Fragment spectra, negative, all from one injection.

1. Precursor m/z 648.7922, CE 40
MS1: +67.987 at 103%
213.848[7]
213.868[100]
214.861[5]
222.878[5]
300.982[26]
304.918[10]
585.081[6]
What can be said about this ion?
Likely inorganic or metal-containing ion. Confidence 0.65. Retention 712 s.

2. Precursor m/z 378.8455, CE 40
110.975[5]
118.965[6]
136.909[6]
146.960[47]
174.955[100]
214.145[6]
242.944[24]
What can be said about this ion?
Likely inorganic or metal-containing ion. Confidence 0.80. The spectrum may be mixed. Retention 712 s.

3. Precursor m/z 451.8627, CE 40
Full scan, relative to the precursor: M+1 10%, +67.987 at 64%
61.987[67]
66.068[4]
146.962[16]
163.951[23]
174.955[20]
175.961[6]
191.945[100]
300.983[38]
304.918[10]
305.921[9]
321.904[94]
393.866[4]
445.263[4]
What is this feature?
Likely inorganic or metal-containing ion. Confidence 0.80. Retention 712 s.

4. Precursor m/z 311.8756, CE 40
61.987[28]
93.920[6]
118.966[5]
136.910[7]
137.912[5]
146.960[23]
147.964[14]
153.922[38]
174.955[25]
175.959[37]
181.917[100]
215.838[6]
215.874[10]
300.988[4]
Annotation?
Likely inorganic or metal-containing ion. Confidence 0.80. The spectrum may be mixed. Retention 712 s.

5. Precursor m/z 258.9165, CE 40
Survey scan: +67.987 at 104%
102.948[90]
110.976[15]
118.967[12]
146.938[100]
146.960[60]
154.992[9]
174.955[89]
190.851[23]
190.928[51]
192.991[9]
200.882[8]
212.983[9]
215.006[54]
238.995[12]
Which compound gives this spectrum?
Likely inorganic or metal-containing ion. Confidence 0.80. Retention 712 s.

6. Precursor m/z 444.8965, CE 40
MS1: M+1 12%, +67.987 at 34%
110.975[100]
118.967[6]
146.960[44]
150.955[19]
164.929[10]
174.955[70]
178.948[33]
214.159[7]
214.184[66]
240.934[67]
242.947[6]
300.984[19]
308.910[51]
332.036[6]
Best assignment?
Likely inorganic or metal-containing ion. Confidence 0.80. Retention 712 s.

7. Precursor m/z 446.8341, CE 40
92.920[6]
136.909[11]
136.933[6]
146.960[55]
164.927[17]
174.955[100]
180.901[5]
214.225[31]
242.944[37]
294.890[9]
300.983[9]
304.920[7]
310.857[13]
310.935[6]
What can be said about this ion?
Likely inorganic or metal-containing ion. Confidence 0.80. The spectrum may be mixed. Retention 712 s.

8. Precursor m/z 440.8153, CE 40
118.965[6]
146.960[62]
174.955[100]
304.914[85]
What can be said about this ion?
Likely inorganic or metal-containing ion. Confidence 0.80. The spectrum may be mixed. Retention 712 s.

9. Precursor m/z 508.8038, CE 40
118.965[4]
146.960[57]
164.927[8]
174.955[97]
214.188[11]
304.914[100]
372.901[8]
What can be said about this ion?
Likely inorganic or metal-containing ion. Confidence 0.80. The spectrum may be mixed. Retention 712 s.

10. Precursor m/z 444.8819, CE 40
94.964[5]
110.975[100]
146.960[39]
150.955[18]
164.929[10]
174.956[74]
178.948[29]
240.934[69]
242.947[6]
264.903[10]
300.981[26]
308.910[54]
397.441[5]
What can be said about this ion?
Likely inorganic or metal-containing ion. Confidence 0.80. The spectrum may be mixed. Retention 712 s.

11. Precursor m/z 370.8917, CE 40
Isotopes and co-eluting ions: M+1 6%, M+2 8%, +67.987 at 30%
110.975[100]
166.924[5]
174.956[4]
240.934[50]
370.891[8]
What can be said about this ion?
Likely inorganic or metal-containing ion. Confidence 0.80. Retention 713 s.

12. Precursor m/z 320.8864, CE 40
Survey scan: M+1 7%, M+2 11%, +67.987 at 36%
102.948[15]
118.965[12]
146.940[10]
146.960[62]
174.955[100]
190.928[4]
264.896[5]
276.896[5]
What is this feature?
Likely inorganic or metal-containing ion. Confidence 0.80. Retention 713 s.

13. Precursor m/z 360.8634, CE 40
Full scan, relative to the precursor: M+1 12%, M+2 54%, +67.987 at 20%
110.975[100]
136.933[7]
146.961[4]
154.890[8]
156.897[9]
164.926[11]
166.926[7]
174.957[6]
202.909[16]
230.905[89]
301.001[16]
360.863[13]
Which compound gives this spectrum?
Likely inorganic or metal-containing ion. Confidence 0.80. Retention 713 s.

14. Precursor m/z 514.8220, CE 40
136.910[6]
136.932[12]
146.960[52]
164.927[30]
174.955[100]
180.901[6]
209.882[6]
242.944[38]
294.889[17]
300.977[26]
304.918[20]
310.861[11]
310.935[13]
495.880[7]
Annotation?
Likely inorganic or metal-containing ion. Confidence 0.80. The spectrum may be mixed. Retention 713 s.

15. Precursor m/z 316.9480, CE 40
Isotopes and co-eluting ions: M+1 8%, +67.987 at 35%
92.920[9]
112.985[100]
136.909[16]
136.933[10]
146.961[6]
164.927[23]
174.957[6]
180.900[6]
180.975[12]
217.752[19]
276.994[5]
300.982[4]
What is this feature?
Likely inorganic or metal-containing ion. Confidence 0.80. Retention 713 s.

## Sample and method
Sample origin: Triticum aestivum
MS platform: Thermo Q Exactive HF-X Orbitrap
Preparation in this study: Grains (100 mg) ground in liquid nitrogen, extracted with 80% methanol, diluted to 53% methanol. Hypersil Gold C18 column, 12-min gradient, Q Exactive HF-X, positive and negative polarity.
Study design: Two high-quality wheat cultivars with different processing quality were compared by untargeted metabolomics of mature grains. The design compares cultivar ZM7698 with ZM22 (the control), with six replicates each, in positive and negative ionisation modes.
Material: grain
Strain: Zhengmai 7698
Method: negative polarity, C18
Extract: 80% methanol
Title: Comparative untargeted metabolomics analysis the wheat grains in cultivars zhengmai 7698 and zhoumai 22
